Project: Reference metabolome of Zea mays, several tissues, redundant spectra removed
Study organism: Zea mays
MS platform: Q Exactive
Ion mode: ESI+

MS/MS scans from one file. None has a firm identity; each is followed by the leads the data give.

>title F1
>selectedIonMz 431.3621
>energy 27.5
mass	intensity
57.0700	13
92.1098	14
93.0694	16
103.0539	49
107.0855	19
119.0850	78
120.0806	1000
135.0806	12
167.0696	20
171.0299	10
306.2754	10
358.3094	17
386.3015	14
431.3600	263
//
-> Likely formula C27H46N2O2 ([M+H]+, ion C27H47N2O2+).
Annotated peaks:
  431.3600 = C27H47N2O2+ precursor
  120.0806 = C8H10N+
  119.0850 = C9H11+
  103.0539 = C8H7+
Chance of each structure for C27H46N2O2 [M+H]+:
  N-[(2S)-2-amino-3-phenylpropanoyl]octadecanamide, CCCCCCCCCCCCCCCCCC(=O)NC(=O)C(N)Cc1ccccc1 0.34
  N-[(2S)-1-amino-1-oxo-3-phenylpropan-2-yl]octadecanamide, CCCCCCCCCCCCCCCCCC(=O)NC(Cc1ccccc1)C(N)=O 0.23
  something else 0.43

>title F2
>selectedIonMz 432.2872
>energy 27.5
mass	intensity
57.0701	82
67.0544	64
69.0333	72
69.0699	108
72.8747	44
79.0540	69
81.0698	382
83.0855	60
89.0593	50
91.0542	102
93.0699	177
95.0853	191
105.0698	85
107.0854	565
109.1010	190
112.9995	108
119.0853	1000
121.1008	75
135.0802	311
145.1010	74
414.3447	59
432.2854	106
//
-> Low-mass fragments fit 145.1010 C11H13+, 135.0802 C9H11O+, 121.1008 C9H13+, 119.0853 C9H11+, 109.1010 C8H13+, 107.0854 C8H11+, 105.0698 C8H9+, 95.0853 C7H11+, 93.0699 C7H9+, 91.0542 C7H7+, 83.0855 C6H11+, 81.0698 C6H9+, 79.0540 C6H7+, 69.0699 C5H9+, 69.0333 C4H5O+, 67.0544 C5H7+, 57.0701 C4H9+. Tentative formulas, best first: C22H43NO5P+, score 0.33.

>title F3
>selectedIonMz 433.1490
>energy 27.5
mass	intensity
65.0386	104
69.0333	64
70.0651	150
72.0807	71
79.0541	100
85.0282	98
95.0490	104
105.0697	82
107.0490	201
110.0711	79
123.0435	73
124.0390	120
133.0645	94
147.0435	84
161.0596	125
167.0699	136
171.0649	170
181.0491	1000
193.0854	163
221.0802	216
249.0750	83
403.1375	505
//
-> Neutral losses: CH2O to 403.1375. Low-mass fragments fit 171.0649 C8H11O4+, 124.0390 C6H6NO2+, 123.0435 C7H7O2+, 110.0711 C5H8N3+, 107.0490 C7H7O+, 105.0697 C8H9+, 95.0490 C6H7O+, 85.0282 C4H5O2+, 79.0541 C6H7+, 72.0807 C4H10N+, 70.0651 C4H8N+, 69.0333 C4H5O+, 65.0386 C5H5+.

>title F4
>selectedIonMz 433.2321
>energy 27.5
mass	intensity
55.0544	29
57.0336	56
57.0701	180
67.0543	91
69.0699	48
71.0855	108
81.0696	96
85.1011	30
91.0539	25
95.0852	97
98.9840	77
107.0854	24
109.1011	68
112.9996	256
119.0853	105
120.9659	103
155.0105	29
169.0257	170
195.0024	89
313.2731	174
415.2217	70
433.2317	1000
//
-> A weak lead: LPA 16:0, C19H39O7P, [M+Na]+.
Annotated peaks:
  433.2317 = C19H39NaO7P+ precursor
  415.2217 = C19H37NaO6P+
  195.0024 = C3H9NaO6P+
  119.0853 = C9H11+
  109.1011 = C8H13+
  107.0854 = C8H11+
  95.0852 = C7H11+
  91.0539 = C7H7+
  85.1011 = C6H13+
  81.0696 = C6H9+
  71.0855 = C5H11+
  69.0699 = C5H9+
  67.0543 = C5H7+
  57.0701 = C4H9+
  57.0336 = C3H5O+
  55.0544 = C4H7+

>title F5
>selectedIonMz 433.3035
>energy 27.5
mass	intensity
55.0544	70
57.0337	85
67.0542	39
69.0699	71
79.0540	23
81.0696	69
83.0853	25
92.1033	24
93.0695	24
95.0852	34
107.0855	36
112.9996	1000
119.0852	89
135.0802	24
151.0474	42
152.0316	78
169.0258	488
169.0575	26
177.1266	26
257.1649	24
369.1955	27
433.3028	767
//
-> Ion formula probably C23H42N2NaO4+.
Annotated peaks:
  433.3028 = C23H42N2NaO4+ precursor
  152.0316 = C5H7NNaO3+
  151.0474 = C5H8N2NaO2+
  119.0852 = C9H11+
  81.0696 = C6H9+
  69.0699 = C5H9+
  57.0337 = C3H5O+
  55.0544 = C4H7+

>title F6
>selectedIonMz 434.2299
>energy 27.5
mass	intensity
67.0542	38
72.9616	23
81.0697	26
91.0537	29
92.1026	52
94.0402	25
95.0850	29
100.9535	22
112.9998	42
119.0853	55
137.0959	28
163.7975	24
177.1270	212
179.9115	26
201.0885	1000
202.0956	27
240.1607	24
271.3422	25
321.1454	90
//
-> Low-mass fragments fit 119.0853 C9H11+. Tentative formulas, best first: C25H33NNaO4+, score 0.09.

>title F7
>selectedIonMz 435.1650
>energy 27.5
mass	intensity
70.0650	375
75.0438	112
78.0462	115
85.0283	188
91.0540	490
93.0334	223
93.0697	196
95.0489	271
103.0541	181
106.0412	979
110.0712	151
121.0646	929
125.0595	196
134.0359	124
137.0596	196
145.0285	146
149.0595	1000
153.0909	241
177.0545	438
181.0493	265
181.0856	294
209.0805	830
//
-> Low-mass fragments fit 153.0909 C9H13O2+, 137.0596 C8H9O2+, 125.0595 C7H9O2+, 121.0646 C8H9O+, 110.0712 C5H8N3+, 103.0541 C8H7+, 95.0489 C6H7O+, 93.0697 C7H9+, 93.0334 C6H5O+, 91.0540 C7H7+, 85.0283 C4H5O2+, 75.0438 C3H7O2+, 70.0650 C4H8N+.

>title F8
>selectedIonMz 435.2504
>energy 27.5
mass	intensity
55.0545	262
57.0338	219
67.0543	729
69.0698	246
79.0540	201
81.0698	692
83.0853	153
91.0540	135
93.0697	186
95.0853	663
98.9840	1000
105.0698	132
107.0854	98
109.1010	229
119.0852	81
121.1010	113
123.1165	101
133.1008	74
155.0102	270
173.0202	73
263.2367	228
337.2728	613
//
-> A weak lead: LPA 18:2, C21H39O7P, [M+H]+.
Annotated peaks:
  337.2728 = C21H37O3+
  263.2367 = C18H31O+
  173.0202 = C3H10O6P+
  155.0102 = C3H8O5P+
  133.1008 = C10H13+
  123.1165 = C9H15+
  121.1010 = C9H13+
  119.0852 = C9H11+
  109.1010 = C8H13+
  107.0854 = C8H11+
  105.0698 = C8H9+
  98.9840 = H4O4P+
  95.0853 = C7H11+
  93.0697 = C7H9+
  91.0540 = C7H7+
  83.0853 = C6H11+
  81.0698 = C6H9+
  79.0540 = C6H7+
  69.0698 = C5H9+
  67.0543 = C5H7+
  57.0338 = C3H5O+
  55.0545 = C4H7+

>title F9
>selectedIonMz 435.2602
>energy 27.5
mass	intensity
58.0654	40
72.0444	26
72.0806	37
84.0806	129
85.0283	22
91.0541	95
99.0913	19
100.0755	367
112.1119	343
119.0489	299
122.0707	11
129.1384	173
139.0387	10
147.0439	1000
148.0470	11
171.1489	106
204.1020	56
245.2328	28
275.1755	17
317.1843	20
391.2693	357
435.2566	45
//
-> Likely formula C22H34N4O5 ([M+H]+, ion C22H35N4O5+). Likely class: Cinnamic acids and derivatives.
Annotated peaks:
  435.2566 = C22H35N4O5+ precursor
  391.2693 = C21H35N4O3+
  204.1020 = C12H14NO2+
  171.1489 = C9H19N2O+
  147.0439 = C9H7O2+
  129.1384 = C7H17N2+
  119.0489 = C8H7O+
  112.1119 = C7H14N+
  100.0755 = C5H10NO+
  91.0541 = C7H7+
  84.0806 = C5H10N+
  58.0654 = C3H8N+
Chance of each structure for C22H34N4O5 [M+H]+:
  NCCCN(CCCCNCCCNC(=O)CC(=O)O)C(=O)C=Cc1ccc(O)cc1 (in silico) 0.09
  O=C(O)CC(=O)NCCCNCCCCNCCCNC(=O)C=Cc1ccc(O)cc1 (in silico) 0.05
  something else 0.86

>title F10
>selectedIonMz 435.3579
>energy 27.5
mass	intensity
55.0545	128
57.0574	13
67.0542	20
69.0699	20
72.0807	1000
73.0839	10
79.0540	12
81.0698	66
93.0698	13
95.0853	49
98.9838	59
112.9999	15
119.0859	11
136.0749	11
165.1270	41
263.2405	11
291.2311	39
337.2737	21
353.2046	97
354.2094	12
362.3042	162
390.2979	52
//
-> Likely formula C26H46N2O3 ([M+H]+, ion C26H47N2O3+).
Annotated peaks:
  362.3042 = C23H40NO2+
  165.1270 = C11H17O+
  95.0853 = C7H11+
  81.0698 = C6H9+
  72.0807 = C4H10N+
  55.0545 = C4H7+

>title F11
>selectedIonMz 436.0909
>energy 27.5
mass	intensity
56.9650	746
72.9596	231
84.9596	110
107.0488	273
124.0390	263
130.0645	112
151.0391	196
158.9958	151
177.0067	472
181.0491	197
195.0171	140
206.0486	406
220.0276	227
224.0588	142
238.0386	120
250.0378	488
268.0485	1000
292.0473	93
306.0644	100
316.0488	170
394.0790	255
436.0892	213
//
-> Probably not a sample metabolite as such: calcium adduct ion, CaC18H22NO9+.

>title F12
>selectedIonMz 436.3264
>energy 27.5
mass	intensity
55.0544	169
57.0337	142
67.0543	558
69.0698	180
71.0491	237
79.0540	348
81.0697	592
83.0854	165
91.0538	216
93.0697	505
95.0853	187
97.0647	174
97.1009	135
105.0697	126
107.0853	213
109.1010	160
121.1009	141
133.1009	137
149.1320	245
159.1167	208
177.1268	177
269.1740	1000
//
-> Likely formula C22H42O7 ([M+NH4]+, ion C22H46NO7+).
Annotated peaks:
  177.1268 = C12H17O+
  159.1167 = C12H15+
  149.1320 = C11H17+
  133.1009 = C10H13+
  121.1009 = C9H13+
  109.1010 = C8H13+
  107.0853 = C8H11+
  105.0697 = C8H9+
  97.1009 = C7H13+
  97.0647 = C6H9O+
  95.0853 = C7H11+
  93.0697 = C7H9+
  91.0538 = C7H7+
  83.0854 = C6H11+
  81.0697 = C6H9+
  79.0540 = C6H7+
  71.0491 = C4H7O+
  69.0698 = C5H9+
  67.0543 = C5H7+
  57.0337 = C3H5O+
  55.0544 = C4H7+

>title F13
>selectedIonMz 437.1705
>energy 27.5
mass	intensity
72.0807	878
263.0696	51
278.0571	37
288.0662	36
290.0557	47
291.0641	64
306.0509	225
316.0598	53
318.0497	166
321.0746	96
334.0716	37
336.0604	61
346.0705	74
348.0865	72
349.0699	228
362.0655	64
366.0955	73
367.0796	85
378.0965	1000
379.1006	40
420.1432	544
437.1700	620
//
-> Likely formula C24H24N2O6 ([M+H]+, ion C24H25N2O6+).
Annotated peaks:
  437.1700 = C24H25N2O6+ precursor
  420.1432 = C24H22NO6+
  378.0965 = C21H16NO6+
  366.0955 = C20H16NO6+
  349.0699 = C20H13O6+
  348.0865 = C20H14NO5+
  321.0746 = C19H13O5+
  306.0509 = C18H10O5+•
  291.0641 = C18H11O4+
  263.0696 = C17H11O3+
  72.0807 = C4H10N+

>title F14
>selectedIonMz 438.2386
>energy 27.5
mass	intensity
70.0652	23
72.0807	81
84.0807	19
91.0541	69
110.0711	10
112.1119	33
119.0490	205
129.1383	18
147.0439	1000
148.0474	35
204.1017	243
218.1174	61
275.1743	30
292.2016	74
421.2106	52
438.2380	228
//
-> [M+H]+ of C25H31N3O4; best candidate, uncertain: Dicoumaroyl Spermidine, O=C(C=Cc1ccc(O)cc1)NCCCCNCCCNC(=O)C=Cc1ccc(O)cc1.
Annotated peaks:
  438.2380 = C25H32N3O4+ precursor
  421.2106 = C25H29N2O4+
  292.2016 = C16H26N3O2+
  218.1174 = C13H16NO2+
  204.1017 = C12H14NO2+
  147.0439 = C9H7O2+
  119.0490 = C8H7O+
  91.0541 = C7H7+
  72.0807 = C4H10N+
Chance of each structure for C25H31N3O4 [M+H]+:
  Dicoumaroyl Spermidine, O=C(C=Cc1ccc(O)cc1)NCCCCNCCCNC(=O)C=Cc1ccc(O)cc1 0.52
  O=C1CC(c2ccc(O)cc2)NCCCN(C(=O)C=Cc2ccc(O)cc2)CCCCN1 0.09
  O=C1CC(c2ccc(O)cc2)NCCCCN(C(=O)C=Cc2ccc(O)cc2)CCCN1 (in silico) 0.03
  something else 0.36

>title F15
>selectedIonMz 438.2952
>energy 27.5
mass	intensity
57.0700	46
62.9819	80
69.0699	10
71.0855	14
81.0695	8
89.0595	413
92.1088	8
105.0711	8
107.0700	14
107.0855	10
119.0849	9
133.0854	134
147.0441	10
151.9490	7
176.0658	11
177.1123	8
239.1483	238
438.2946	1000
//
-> Low-mass fragments fit 133.0854 C6H13O3+, 89.0595 C4H9O2+, 57.0700 C4H9+.

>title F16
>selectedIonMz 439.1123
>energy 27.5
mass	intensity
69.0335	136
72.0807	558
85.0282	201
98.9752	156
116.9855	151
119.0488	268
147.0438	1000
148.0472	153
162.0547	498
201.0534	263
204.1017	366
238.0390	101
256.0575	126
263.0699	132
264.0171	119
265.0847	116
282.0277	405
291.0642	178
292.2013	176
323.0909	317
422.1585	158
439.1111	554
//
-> Low-mass fragments fit 85.0282 C4H5O2+, 72.0807 C4H10N+, 69.0335 C4H5O+. Tentative formulas, best first: C14H23N4O10S+, score 0.24.

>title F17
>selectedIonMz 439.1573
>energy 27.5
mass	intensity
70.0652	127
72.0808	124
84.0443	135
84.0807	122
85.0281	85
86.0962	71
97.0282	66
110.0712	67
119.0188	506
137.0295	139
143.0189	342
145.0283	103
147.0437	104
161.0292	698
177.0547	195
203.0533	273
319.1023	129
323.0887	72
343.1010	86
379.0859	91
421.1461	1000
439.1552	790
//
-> Neutral losses: H2O to 421.1461. Low-mass fragments fit 110.0712 C5H8N3+, 97.0282 C5H5O2+, 86.0962 C5H12N+, 85.0281 C4H5O2+, 84.0807 C5H10N+, 84.0443 C4H6NO+, 72.0808 C4H10N+, 70.0652 C4H8N+.

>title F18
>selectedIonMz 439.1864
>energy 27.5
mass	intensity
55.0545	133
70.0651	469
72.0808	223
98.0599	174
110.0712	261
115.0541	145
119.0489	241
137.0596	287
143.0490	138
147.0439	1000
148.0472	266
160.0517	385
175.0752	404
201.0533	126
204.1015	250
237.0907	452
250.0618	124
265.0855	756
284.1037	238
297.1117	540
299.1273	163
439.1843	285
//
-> Tentative formulas, best first: C24H27N2O6+, score 0.86. Top candidate: [M+H]+ of C24H26N2O6. Assuming C24H27N2O6+: assigned ions: 299.1273 C18H19O4+, 297.1117 C18H17O4+, 265.0855 C17H13O3+, 237.0907 C16H13O2+, 204.1015 C12H14NO2+, 175.0752 C11H11O2+, 147.0439 C9H7O2+, 143.0490 C10H7O+, 137.0596 C8H9O2+, 119.0489 C8H7O+, 115.0541 C9H7+, 98.0599 C5H8NO+, 72.0808 C4H10N+, 70.0651 C4H8N+, 55.0545 C4H7+.

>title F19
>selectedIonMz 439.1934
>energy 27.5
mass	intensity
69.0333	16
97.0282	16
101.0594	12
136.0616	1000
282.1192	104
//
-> Tentative formulas, best first: C18H27N6O7+, score 0.51. Top candidate: [M+H]+ of C18H26N6O7. Assuming C18H27N6O7+: main product ions: 282.1192 C11H16N5O4+, 136.0616 C5H6N5+.

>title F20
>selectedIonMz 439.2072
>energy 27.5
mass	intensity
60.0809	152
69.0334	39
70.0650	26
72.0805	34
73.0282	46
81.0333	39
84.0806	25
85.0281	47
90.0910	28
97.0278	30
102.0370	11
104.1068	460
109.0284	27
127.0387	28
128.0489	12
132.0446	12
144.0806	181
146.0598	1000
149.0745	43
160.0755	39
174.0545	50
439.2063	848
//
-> Tentative formulas, best first: C21H31N2O8+, score 0.71. Assuming C21H31N2O8+: assigned ions: 174.0545 C10H8NO2+, 146.0598 C9H8NO+, 144.0806 C10H10N+, 104.1068 C5H14NO+, 85.0281 C4H5O2+, 73.0282 C3H5O2+, 60.0809 C3H10N+.

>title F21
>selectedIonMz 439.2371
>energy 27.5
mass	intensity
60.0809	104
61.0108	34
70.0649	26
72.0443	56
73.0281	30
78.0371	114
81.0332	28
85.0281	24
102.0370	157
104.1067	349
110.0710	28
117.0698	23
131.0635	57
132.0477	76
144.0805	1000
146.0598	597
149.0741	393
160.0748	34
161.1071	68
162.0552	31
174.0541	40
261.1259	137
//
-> Low-mass fragments fit 161.1071 C10H13N2+, 144.0805 C10H10N+, 104.1067 C5H14NO+, 72.0443 C3H6NO+, 60.0809 C3H10N+. Tentative formulas, best first: C21H35N4O4S+, score 0.44.

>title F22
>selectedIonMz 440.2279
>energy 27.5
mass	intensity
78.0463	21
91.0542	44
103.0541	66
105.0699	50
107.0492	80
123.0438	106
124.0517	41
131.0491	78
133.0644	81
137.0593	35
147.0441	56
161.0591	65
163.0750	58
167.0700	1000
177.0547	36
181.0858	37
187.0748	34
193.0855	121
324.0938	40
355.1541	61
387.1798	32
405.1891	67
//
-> [M+NH4]+ of C22H30O8; best candidate, uncertain: 5,5'-Dimethoxysecoisolariciresinol, COc1cc(CC(CO)C(CO)Cc2cc(OC)c(O)c(OC)c2)cc(OC)c1O. Likely class: Dibenzylbutane lignans.
Annotated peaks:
  405.1891 = C22H29O7+
  355.1541 = C21H23O5+
  193.0855 = C11H13O3+
  167.0700 = C9H11O3+
  163.0750 = C10H11O2+
  161.0591 = C10H9O2+
  147.0441 = C9H7O2+
  133.0644 = C9H9O+
  131.0491 = C9H7O+
  123.0438 = C7H7O2+
  107.0492 = C7H7O+
  105.0699 = C8H9+
  103.0541 = C8H7+
  91.0542 = C7H7+
Chance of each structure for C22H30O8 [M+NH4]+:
  5,5'-Dimethoxysecoisolariciresinol, COc1cc(CC(CO)C(CO)Cc2cc(OC)c(O)c(OC)c2)cc(OC)c1O 0.50
  something else 0.50
